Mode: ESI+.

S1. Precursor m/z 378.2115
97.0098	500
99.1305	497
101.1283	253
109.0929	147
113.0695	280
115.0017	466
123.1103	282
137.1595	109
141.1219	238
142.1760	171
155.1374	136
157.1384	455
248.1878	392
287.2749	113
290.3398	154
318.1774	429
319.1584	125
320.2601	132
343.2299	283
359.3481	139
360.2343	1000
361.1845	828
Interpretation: Tentative composition C17H32NO8+. A better scan would help confirm this. RT 16.0 min.

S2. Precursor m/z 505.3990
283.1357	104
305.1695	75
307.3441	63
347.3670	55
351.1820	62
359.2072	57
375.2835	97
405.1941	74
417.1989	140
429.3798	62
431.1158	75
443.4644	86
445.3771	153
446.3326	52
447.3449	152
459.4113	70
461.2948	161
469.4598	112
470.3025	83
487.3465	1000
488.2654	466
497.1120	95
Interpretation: Tentative composition C30H53N2O4+. A better scan would help confirm this. RT 16.1 min.

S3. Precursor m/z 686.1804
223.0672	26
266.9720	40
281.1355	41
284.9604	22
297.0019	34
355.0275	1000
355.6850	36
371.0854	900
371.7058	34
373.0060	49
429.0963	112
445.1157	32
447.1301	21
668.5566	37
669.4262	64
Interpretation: Likely siloxane background ion. A better scan would help confirm this. RT 16.1 min.

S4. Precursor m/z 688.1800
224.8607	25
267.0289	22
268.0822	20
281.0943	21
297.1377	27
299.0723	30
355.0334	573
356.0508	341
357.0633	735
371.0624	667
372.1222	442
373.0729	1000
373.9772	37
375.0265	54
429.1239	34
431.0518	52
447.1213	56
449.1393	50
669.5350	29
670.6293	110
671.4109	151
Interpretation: Likely siloxane background ion. A better scan would help confirm this. RT 16.2 min.

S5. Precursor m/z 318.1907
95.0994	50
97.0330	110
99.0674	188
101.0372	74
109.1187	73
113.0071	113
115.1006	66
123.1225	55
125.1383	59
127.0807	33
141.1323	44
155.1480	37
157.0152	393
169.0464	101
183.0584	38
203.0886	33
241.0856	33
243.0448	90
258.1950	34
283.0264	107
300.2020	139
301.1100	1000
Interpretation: Composition C15H28NO6+; not identified further. A better scan would help confirm this. Some main peaks are unassigned, so the spectrum may be mixed. RT 16.3 min.

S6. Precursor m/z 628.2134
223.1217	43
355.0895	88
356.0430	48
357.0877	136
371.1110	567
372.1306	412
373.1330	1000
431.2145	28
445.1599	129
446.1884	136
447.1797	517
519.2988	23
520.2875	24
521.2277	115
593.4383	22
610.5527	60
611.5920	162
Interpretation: Likely siloxane background ion. A better scan would help confirm this. RT 16.3 min.

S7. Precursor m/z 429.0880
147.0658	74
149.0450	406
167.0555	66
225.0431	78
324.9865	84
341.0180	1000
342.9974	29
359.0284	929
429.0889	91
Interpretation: Likely siloxane background ion. RT 16.4 min.

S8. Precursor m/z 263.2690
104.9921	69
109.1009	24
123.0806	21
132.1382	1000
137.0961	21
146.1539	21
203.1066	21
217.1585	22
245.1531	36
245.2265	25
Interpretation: Tentative composition C14H35N2O2+. RT 16.6 min.
Fragment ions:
  132.1382: C7H18NO+

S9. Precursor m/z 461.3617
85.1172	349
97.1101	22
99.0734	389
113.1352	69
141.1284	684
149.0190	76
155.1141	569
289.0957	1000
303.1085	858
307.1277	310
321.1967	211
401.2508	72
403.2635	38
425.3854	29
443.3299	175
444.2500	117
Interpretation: Composition C29H49O4+; not identified further. A better scan would help confirm this. Some main peaks are unassigned, so the spectrum may be mixed. RT 16.7 min.

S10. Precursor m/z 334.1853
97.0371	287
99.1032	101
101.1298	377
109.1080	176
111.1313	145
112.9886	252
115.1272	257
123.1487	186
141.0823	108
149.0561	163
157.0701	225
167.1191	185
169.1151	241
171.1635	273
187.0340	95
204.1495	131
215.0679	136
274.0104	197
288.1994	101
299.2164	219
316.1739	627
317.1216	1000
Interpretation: Neutral losses: H2O to 316.1739. RT 16.8 min.

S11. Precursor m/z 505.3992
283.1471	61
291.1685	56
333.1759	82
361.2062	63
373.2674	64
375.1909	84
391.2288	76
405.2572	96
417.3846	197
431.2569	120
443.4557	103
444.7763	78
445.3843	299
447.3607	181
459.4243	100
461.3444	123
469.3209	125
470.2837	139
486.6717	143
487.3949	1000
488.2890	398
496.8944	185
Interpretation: Tentative composition C30H53N2O4+. A better scan would help confirm this. RT 16.8 min.

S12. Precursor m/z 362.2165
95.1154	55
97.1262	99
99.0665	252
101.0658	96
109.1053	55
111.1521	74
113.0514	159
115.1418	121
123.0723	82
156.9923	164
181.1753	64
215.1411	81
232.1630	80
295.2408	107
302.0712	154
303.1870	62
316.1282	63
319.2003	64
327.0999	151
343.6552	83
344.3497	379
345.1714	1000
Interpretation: Composition C17H32NO7+; not identified further. A better scan would help confirm this. RT 16.9 min.

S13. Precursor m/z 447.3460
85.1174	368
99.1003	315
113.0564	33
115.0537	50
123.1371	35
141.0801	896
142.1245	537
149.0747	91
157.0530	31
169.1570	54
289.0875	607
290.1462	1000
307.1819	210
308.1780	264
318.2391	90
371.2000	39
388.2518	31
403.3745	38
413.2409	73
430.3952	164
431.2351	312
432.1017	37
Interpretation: Tentative composition C28H47O4+. A better scan would help confirm this. Some main peaks are unassigned, so the spectrum may be mixed. RT 17.4 min.

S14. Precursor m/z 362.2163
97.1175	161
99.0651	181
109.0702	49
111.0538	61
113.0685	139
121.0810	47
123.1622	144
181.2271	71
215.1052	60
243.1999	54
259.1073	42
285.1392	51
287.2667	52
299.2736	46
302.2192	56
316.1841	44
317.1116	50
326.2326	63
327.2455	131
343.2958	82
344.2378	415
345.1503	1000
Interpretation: Composition C17H32NO7+; not identified further. A better scan would help confirm this. RT 17.4 min.

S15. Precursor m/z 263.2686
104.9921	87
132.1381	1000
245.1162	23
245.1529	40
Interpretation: Tentative composition C14H35N2O2+. RT 17.5 min.
Fragment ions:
  132.1381: C7H18NO+

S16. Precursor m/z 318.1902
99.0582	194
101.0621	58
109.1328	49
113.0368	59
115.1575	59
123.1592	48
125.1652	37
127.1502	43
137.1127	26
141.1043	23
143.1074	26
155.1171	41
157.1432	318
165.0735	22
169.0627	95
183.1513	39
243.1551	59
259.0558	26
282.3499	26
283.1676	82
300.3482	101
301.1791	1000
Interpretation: Composition C15H28NO6+; not identified further. A better scan would help confirm this. Some main peaks are unassigned, so the spectrum may be mixed. RT 17.5 min.

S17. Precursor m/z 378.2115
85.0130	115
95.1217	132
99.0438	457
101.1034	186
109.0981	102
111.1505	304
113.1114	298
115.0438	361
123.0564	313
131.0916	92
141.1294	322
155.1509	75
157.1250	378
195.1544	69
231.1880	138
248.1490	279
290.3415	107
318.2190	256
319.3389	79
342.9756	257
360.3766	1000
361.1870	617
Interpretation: Tentative composition C17H32NO8+. A better scan would help confirm this. RT 17.6 min.

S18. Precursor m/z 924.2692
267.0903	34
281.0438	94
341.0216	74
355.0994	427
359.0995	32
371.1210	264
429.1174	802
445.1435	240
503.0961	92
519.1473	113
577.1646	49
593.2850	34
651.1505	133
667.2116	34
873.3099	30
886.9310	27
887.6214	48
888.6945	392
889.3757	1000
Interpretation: Likely siloxane background ion. A better scan would help confirm this. RT 17.7 min.

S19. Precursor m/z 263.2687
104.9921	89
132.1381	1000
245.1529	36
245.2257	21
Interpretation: Tentative composition C14H35N2O2+. RT 17.8 min.
Fragment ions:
  132.1381: C7H18NO+

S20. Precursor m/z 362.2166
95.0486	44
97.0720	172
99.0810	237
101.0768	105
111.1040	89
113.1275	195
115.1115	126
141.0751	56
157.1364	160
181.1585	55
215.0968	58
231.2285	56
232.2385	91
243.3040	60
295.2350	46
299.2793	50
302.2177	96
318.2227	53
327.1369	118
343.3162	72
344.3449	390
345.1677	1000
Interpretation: Composition C17H32NO7+; not identified further. A better scan would help confirm this. RT 17.9 min.

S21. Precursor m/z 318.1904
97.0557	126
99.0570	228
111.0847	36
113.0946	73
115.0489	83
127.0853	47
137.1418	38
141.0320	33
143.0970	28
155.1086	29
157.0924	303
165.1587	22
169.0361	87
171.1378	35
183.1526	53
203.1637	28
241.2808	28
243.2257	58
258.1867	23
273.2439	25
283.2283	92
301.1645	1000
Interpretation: Likely formula C15H24O6 ([M+NH4]+, ion C15H28NO6+). A better scan would help confirm this. RT 17.9 min.
Fragment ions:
  301.1645: C15H25O6+ loss of NH3

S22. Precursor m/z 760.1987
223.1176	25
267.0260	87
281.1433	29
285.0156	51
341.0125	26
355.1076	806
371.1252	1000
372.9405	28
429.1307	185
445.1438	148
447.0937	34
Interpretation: Likely siloxane background ion. A better scan would help confirm this. RT 18.0 min.

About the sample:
MS platform: LTQ Velos ETD
Run type: blank
Method: LC-MS/MS lipidomics positive mode
Title: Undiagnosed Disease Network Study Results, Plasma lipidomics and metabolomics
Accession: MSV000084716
